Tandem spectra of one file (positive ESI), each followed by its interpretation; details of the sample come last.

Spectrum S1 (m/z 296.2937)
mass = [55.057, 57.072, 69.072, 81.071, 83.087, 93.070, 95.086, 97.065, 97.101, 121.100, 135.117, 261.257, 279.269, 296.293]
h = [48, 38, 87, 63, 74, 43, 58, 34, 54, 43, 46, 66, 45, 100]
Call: Main product ions: 261.257 C19H33+, 95.086 C7H11+, 83.087 C6H11+, 81.071 C6H9+. Composition C19H38NO+; not identified further. RT 9.2 min.

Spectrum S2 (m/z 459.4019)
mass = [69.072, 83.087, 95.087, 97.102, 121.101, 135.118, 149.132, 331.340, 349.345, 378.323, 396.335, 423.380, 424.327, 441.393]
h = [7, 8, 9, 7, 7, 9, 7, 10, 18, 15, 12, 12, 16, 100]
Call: Main product ions: 441.393 C27H53O4+, 423.380 C27H51O3+, 349.345 C24H45O+, 149.132 C11H17+, 135.118 C10H15+, 95.087 C7H11+. Tentatively the lipid MG 24:0;O (C27H54O5, [M+H]+). RT 9.2 min.

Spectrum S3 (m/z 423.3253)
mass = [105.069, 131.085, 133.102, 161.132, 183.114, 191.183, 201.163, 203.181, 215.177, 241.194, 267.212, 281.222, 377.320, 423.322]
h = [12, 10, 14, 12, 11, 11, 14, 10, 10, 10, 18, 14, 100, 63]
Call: Main product ions: 377.320 C28H41+, 267.212 C20H27+, 201.163 C15H21+, 133.102 C10H13+. Tentative composition C29H43O2+. RT 9.2 min.

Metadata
Source given for the study: unidentified soil organisms
Acquired on: TripleTOF 5600
Method: positive mode, TripleTOF 5600
Material: soil
Title: Nitrogen deposition soil samples
